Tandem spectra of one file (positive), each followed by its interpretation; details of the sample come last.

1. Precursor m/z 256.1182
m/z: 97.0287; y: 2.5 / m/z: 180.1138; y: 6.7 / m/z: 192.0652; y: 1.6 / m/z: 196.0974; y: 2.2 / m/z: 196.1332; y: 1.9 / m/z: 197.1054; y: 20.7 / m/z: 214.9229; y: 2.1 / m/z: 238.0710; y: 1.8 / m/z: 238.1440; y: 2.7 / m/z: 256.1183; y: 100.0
Best ion formula, uncertain: C12H18NO5+. This scan alone may not settle the call. Confidence 0.71. Retention 0.9 min.
Peak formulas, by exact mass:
  256.1183 precursor
  197.1054 C10H15NO3+•
  196.0974 C10H14NO3+ (C2H4O2 lost)
  192.0652 C10H10NO3+ (C2H8O2 lost)
  180.1138 C11H16O2+•
  97.0287 C5H5O2+

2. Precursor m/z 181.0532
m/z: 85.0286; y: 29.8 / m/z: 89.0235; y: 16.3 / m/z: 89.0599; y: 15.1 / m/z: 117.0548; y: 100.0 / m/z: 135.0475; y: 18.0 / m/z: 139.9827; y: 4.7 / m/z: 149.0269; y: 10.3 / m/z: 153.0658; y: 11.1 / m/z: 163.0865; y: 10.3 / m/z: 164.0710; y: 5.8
C6H13O4S+; most likely C6H12O4S as [M+H]+. No structure assigned. Confidence 0.89. Retention 1.0 min.
Peak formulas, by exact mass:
  149.0269 C5H9O3S+ (CH4O lost)
  135.0475 C5H11O2S+ (CH2O2 lost)
  117.0548 C5H9O3+ (CH4OS lost)
  89.0599 C4H9O2+ (C2H4O2S lost)
  89.0235 C3H5O3+ (C3H8OS lost)
  85.0286 C4H5O2+ (C2H8O2S lost)

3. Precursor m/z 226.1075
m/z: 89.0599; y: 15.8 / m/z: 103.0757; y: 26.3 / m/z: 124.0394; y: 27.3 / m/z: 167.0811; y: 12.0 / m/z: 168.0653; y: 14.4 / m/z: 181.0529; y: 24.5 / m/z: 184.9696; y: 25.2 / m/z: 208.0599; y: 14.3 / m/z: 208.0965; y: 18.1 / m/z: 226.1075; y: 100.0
Best ion formula, uncertain: C11H16NO4+. Confidence 0.82. Retention 1.1 min.
Peak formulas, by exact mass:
  226.1075 precursor
  208.0965 C11H14NO3+ (H2O lost)
  168.0653 C8H10NO3+ (C3H6O lost)
  124.0394 C6H6NO2+
  103.0757 C5H11O2+
  89.0599 C4H9O2+

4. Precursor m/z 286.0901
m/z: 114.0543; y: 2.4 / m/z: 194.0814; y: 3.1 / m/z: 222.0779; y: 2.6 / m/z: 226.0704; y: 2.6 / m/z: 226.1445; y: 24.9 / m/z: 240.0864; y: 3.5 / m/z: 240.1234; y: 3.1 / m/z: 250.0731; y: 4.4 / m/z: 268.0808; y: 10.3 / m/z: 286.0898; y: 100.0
Best ion formula, uncertain: C10H17NNaO7+. Retention 1.3 min.

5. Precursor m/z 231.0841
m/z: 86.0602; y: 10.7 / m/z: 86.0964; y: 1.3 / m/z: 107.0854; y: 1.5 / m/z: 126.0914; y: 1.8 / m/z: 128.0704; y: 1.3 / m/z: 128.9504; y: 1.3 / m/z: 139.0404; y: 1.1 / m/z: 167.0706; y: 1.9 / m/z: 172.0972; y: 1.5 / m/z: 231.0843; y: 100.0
Fragments with one fitting formula: 126.0914 C7H12NO+, 107.0854 C8H11+, 86.0602 C4H8NO+. Retention 1.7 min.

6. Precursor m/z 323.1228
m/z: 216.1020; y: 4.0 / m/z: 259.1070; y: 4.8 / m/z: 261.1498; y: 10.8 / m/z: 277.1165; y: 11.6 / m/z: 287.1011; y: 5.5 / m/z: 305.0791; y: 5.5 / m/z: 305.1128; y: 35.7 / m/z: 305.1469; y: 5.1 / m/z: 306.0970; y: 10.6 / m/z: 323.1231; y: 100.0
Best ion formula, uncertain: C15H19N2O6+. Confidence 0.79. Retention 1.9 min.
Peak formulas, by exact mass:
  323.1231 precursor
  306.0970 C15H16NO6+ (NH3 lost)
  305.1128 C15H17N2O5+ (H2O lost)
  216.1020 C13H14NO2+

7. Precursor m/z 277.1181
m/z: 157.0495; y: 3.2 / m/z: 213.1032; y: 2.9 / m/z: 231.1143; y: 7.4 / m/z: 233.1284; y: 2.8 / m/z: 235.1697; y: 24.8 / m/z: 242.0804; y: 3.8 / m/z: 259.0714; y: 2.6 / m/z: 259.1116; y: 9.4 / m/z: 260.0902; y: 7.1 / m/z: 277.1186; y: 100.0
Best ion formula, uncertain: C14H17N2O4+. Retention 2.0 min.

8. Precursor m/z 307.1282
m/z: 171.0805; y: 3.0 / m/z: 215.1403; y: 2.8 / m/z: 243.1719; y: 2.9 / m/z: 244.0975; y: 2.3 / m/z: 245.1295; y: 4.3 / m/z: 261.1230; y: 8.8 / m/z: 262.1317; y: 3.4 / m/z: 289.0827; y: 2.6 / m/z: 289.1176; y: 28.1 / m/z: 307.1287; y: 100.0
Best ion formula, uncertain: C15H19N2O5+. This scan alone may not settle the call. Confidence 0.79. Retention 2.0 min.
Peak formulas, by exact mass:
  307.1287 precursor
  289.1176 C15H17N2O4+ (H2O lost)
  262.1317 C14H18N2O3+•
  261.1230 C14H17N2O3+ (CH2O2 lost)
  245.1295 C14H17N2O2+ (CH2O3 lost)
  244.0975 C14H14NO3+ (CH5NO2 lost)
  171.0805 C12H11O+

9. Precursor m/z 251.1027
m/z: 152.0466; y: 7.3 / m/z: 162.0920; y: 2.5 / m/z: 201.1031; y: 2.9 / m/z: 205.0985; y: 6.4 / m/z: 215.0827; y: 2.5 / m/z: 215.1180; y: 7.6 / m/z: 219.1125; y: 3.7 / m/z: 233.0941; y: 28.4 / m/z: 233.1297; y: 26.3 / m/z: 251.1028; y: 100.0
Composition C12H15N2O4+; not identified further. Retention 2.2 min.

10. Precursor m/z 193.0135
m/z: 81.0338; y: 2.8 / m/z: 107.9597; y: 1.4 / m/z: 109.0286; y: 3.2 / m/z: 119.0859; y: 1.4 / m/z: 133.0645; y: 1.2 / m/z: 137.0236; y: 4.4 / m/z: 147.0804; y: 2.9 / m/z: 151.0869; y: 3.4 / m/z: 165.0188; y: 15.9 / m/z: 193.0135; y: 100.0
C9H5O5+; most likely C9H4O5 as [M+H]+. No structure assigned. Confidence 0.79. Retention 2.3 min.
Peak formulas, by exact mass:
  193.0135 precursor
  165.0188 C8H5O4+ (CO lost)
  137.0236 C7H5O3+ (C2O2 lost)
  109.0286 C6H5O2+ (C3O3 lost)

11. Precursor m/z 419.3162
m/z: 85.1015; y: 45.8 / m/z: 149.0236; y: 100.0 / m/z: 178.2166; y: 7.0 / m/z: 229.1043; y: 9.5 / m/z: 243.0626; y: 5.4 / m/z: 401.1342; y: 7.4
Tentatively Diisononyl phthalate, CC(C)CCCCCCOC(=O)c1ccccc1C(=O)OCCCCCCC(C)C or a related isomer (C26H42O4, [M+H]+). Confidence 0.70. Retention 2.5 min.
Peak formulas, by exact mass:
  149.0236 C8H5O3+
  85.1015 C6H13+
Structure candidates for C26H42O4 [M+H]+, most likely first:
  Diisononyl phthalate, CC(C)CCCCCCOC(=O)c1ccccc1C(=O)OCCCCCCC(C)C (47%)
  Dinonyl phthalate, CCCCCCCCCOC(=O)c1ccccc1C(=O)OCCCCCCCCC (7%)
  Octyl decyl phthalate, CCCCCCCCCCOC(=O)c1ccccc1C(=O)OCCCCCCCC (6%)
  bis(4,5-dimethylheptyl) benzene-1,2-dicarboxylate, CCC(C)C(C)CCCOC(=O)c1ccccc1C(=O)OCCCC(C)C(C)CC (4%)
  2-(16-methylheptadecoxycarbonyl)benzoic acid, CC(C)CCCCCCCCCCCCCCCOC(=O)c1ccccc1C(=O)O (3%)
  none of these (33%)

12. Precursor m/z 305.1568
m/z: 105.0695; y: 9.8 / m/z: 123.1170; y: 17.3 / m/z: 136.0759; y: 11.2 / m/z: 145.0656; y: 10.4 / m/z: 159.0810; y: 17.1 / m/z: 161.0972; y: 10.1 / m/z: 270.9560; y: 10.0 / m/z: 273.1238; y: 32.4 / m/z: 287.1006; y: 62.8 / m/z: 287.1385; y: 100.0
Fragments with one fitting formula: 136.0759 C8H10NO+, 123.1170 C9H15+, 105.0695 C8H9+. Retention 3.0 min.

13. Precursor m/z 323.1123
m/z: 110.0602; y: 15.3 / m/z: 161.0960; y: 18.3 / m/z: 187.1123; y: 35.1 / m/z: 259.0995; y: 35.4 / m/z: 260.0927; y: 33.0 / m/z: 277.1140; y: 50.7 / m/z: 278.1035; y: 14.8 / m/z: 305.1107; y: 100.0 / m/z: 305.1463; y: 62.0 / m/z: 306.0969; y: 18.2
Fragments with one fitting formula: 110.0602 C6H8NO+. Retention 3.1 min.

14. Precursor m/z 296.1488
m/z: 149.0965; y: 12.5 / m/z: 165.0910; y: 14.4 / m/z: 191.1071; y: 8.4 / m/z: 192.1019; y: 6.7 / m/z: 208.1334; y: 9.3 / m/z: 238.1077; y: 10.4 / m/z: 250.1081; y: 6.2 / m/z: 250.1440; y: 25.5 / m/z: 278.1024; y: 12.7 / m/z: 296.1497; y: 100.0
C15H22NO5+; most likely C15H21NO5 as [M+H]+. No structure assigned. Confidence 0.88. Retention 3.3 min.
Peak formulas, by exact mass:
  296.1497 precursor
  250.1440 C14H20NO3+ (CH2O2 lost)
  250.1081 C13H16NO4+ (C2H6O lost)
  238.1077 C12H16NO4+ (C3H6O lost)
  208.1334 C12H18NO2+ (C3H4O3 lost)
  192.1019 C11H14NO2+
  191.1071 C12H15O2+
  165.0910 C10H13O2+
  149.0965 C10H13O+

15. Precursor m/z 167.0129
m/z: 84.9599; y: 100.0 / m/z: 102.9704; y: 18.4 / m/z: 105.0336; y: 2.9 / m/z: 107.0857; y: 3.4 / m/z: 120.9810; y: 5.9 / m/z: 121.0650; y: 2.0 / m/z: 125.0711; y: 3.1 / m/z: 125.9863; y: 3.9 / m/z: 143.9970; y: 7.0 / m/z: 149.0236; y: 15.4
Likely inorganic or metal-containing ion. This scan alone may not settle the call. Confidence 0.78. Retention 3.3 min.

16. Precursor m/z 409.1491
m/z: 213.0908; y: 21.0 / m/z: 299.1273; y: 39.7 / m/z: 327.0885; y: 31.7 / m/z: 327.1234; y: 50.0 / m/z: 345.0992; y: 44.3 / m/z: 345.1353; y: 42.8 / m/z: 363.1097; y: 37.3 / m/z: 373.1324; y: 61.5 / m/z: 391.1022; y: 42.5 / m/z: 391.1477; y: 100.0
No annotation. Retention 3.6 min.

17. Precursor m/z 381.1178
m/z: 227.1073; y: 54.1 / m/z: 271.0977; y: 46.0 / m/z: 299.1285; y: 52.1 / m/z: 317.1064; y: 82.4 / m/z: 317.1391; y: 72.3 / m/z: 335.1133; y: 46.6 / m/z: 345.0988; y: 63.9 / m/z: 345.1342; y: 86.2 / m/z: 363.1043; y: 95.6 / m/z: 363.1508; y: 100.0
Neutral losses: CH2O2 to 335.1133. Retention 3.9 min.

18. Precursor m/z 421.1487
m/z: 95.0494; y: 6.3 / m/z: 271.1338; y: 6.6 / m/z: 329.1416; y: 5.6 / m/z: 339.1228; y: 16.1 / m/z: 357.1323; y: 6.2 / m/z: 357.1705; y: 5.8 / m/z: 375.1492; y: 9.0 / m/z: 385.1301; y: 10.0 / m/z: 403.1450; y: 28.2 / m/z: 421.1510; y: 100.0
Best ion formula, uncertain: C21H25O9+. Retention 4.0 min.

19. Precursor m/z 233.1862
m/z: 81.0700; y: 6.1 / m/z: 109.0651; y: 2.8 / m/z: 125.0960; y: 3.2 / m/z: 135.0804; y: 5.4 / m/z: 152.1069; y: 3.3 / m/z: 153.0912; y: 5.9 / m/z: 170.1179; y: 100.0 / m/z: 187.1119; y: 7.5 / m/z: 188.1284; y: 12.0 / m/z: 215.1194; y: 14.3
C11H25N2O3+; most likely C11H21NO3 as [M+NH4]+. No structure assigned. Confidence 0.85. Retention 4.1 min.
Peak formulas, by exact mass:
  188.1284 C9H18NO3+ (C2H7N lost)
  170.1179 C9H16NO2+ (C2H9NO lost)
  81.0700 C6H9+
Structure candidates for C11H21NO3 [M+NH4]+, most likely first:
  ethyl 9-amino-9-oxononanoate, CCOC(=O)CCCCCCCC(N)=O (11%)
  none of these (89%)

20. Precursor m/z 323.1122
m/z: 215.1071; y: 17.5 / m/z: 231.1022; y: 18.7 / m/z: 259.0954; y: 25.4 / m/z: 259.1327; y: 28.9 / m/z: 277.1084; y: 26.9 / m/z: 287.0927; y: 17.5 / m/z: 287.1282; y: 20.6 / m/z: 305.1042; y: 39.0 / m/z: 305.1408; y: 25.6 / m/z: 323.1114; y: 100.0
Neutral losses: CH2O2 + H2O to 259.0954. Retention 4.2 min.

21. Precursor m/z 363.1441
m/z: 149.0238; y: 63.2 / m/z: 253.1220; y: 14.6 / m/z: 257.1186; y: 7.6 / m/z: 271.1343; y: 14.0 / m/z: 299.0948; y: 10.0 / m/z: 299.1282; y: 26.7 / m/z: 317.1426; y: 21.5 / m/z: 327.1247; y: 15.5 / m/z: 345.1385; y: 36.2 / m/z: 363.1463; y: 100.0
C19H23O7+; most likely C19H22O7 as [M+H]+. No structure assigned. Confidence 0.89. Retention 4.2 min.
Peak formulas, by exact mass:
  363.1463 precursor
  327.1247 C19H19O5+ (2 H2O lost)
  299.1282 C18H19O4+ (CH2O2 + H2O lost)
  271.1343 C17H19O3+ (C2H4O4 lost)
  257.1186 C16H17O3+
  253.1220 C17H17O2+
  149.0238 C8H5O3+
Structure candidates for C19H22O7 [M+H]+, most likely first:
  Nagilactone C, CC(C)c1oc(=O)cc2c1C(O)C1OC(=O)C3(C)C(O)C4OC4C2(C)C13 (20%)
  CC(CO)C1OC(=O)C=C2C3(C)CC4OC4C4(C)C(=O)OC(C34)C3OC213 (4%)
  Diosbulbin C, CC12CC(c3ccoc3)OC13CC(OC3=O)C1C(C(=O)O)CC(O)CC12 (3%)
  none of these (73%)

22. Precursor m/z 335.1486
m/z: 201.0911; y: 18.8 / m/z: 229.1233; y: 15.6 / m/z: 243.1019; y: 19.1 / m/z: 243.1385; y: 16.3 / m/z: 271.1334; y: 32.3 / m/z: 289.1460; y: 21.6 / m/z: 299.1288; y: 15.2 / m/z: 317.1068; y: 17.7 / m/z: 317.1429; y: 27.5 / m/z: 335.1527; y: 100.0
Neutral losses: 2 H2O to 299.1288, CH2O2 + H2O to 271.1334. Retention 4.2 min.

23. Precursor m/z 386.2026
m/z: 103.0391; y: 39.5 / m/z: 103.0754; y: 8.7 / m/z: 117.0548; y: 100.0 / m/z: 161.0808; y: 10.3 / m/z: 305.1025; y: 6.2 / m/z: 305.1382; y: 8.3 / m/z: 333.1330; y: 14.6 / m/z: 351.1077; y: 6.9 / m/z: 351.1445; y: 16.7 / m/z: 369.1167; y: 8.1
Tentatively COC(=O)COCCOCCOCCOCCOCCOCC(=O)O or a related isomer (C15H28O10, [M+NH4]+). Confidence 0.51. Retention 4.3 min.
Peak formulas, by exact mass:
  161.0808 C7H13O4+
  117.0548 C5H9O3+
  103.0754 C5H11O2+
  103.0391 C4H7O3+
Structure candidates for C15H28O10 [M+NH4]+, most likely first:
  COC(=O)COCCOCCOCCOCCOCCOCC(=O)O (25%)
  none of these (75%)

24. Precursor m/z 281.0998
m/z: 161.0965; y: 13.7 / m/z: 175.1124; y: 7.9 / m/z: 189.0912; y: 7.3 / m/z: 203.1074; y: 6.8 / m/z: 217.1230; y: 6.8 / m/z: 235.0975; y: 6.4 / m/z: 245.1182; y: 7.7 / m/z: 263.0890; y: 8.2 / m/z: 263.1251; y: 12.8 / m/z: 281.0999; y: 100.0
Best ion formula, uncertain: C12H18NaO6+. Confidence 0.67. Retention 4.3 min.
Peak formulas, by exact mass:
  281.0999 precursor
  263.0890 C12H16NaO5+ (H2O lost)
  189.0912 C12H13O2+ (H5NaO4 lost)
  161.0965 C11H13O+

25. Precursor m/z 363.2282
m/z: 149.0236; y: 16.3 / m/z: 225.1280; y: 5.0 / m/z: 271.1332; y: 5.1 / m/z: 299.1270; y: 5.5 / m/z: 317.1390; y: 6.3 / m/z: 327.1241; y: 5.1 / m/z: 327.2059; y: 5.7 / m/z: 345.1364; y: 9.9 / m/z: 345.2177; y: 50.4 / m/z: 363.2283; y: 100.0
Best ion formula, uncertain: C20H31N2O4+. Confidence 0.72. Retention 4.5 min.
Peak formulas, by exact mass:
  363.2283 precursor
  345.2177 C20H29N2O3+ (H2O lost)
  327.2059 C20H27N2O2+ (2 H2O lost)
  271.1332 C17H19O3+ (C3H12N2O lost)
  149.0236 C8H5O3+

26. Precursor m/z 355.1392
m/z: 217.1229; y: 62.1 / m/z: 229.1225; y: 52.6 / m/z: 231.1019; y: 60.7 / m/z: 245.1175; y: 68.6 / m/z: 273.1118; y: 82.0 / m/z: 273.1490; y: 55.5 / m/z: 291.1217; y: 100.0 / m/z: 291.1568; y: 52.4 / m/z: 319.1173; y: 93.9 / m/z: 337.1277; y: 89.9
Neutral losses: 2 H2O to 319.1173. Retention 4.8 min.

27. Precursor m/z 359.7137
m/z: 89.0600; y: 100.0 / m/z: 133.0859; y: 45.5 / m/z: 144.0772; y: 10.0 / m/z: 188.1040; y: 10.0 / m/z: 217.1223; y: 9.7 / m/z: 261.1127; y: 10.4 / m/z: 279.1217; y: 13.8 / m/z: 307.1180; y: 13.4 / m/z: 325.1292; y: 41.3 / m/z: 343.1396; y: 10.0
Fragments with one fitting formula: 144.0772 C5H10N3O2+, 133.0859 C6H13O3+, 89.0600 C4H9O2+. Commonly read as 133.0859 (polyethylene glycol unit), 89.0600 (polyethylene glycol unit), though other structures fit. Retention 4.9 min.

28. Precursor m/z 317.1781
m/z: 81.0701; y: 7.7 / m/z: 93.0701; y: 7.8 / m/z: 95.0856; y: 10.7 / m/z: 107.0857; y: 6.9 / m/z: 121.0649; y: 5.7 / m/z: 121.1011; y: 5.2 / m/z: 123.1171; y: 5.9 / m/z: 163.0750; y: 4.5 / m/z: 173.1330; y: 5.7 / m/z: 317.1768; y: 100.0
Fragments with one fitting formula: 173.1330 C13H17+, 123.1171 C9H15+, 121.1011 C9H13+, 107.0857 C8H11+, 95.0856 C7H11+, 93.0701 C7H9+, 81.0701 C6H9+. Ranked ion formulas (unconfirmed): C16H29O4S+ (82% of fragment height). Retention 4.9 min.

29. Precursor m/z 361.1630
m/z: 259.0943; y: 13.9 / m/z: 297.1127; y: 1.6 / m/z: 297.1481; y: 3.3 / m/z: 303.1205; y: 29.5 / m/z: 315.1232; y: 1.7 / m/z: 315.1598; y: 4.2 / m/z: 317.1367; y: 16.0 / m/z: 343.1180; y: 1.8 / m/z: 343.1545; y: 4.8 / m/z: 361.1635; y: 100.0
Best ion formula, uncertain: C20H25O6+. Possibly formed in the source. Retention 5.0 min.

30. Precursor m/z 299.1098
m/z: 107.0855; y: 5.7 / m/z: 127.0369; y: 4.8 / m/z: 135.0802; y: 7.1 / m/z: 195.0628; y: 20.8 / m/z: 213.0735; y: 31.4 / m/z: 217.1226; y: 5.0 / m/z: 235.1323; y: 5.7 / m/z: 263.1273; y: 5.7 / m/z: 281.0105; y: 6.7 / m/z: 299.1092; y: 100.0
Tentatively 3R-[3R-(3R-Hydroxybutyryloxy)-butyryloxy)buteric acid, CC(O)CC(=O)OC(C)CC(=O)OC(C)CC(=O)O or a related isomer (C12H20O7, [M+Na]+). Confidence 0.50. Retention 5.0 min.
Peak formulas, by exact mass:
  299.1092 precursor
  213.0735 C8H14NaO5+ (C4H6O2 lost)
  195.0628 C8H12NaO4+
  135.0802 C9H11O+
  127.0369 C4H8NaO3+
  107.0855 C8H11+
Structure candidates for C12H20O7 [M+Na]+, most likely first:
  3R-[3R-(3R-Hydroxybutyryloxy)-butyryloxy)buteric acid, CC(O)CC(=O)OC(C)CC(=O)OC(C)CC(=O)O (22%)
  none of these (78%)

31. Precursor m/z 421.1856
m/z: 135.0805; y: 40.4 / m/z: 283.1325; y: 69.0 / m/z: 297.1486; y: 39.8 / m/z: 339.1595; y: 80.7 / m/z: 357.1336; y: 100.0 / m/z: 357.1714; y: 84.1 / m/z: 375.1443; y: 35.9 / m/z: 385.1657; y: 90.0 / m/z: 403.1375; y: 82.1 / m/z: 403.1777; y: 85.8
C22H29O8+; most likely C22H28O8 as [M+H]+. No structure assigned. Confidence 0.84. Retention 5.2 min.
Peak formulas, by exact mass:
  385.1657 C22H25O6+ (2 H2O lost)
  375.1443 C20H23O7+ (C2H6O lost)
  357.1714 C21H25O5+ (CH2O2 + H2O lost)
  357.1336 C20H21O6+ (C2H8O2 lost)
  339.1595 C21H23O4+ (CH6O4 lost)
  297.1486 C19H21O3+
  283.1325 C18H19O3+
  135.0805 C9H11O+

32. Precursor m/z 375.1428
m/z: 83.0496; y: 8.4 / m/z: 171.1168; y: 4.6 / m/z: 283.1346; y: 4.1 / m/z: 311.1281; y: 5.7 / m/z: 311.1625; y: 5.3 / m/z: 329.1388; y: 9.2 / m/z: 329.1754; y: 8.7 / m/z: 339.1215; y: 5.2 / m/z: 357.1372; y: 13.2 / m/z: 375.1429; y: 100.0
Composition C18H24NaO7+; not identified further. Another ion of the same compound would help confirm this. Retention 5.2 min.

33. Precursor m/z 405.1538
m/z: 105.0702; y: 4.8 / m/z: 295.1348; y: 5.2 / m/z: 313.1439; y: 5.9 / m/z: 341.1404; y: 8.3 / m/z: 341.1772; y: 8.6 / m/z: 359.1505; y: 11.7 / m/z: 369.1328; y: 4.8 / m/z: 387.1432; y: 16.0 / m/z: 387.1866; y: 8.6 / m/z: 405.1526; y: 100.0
Neutral losses: H2O to 387.1432, 2 H2O to 369.1328. Fragments with one fitting formula: 105.0702 C8H9+. Retention 5.3 min.

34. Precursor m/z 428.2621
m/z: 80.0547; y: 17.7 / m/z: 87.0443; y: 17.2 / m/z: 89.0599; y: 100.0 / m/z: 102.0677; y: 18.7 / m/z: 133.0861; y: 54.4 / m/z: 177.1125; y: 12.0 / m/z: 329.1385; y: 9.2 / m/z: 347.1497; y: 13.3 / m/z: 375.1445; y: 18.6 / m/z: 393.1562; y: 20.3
Fragments with one fitting formula: 133.0861 C6H13O3+, 89.0599 C4H9O2+, 87.0443 C4H7O2+. Commonly read as 133.0861 (polyethylene glycol unit), 89.0599 (polyethylene glycol unit), though other structures fit. Retention 5.3 min.

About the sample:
Source given for the study: environmental samples
Acquired on: Q-Exactive
Preparation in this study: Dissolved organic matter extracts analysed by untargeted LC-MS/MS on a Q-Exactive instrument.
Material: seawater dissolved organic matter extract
Method: Q-Exactive LC-MS/MS
Title: DOM Scripps Pier - 02162016
Keywords: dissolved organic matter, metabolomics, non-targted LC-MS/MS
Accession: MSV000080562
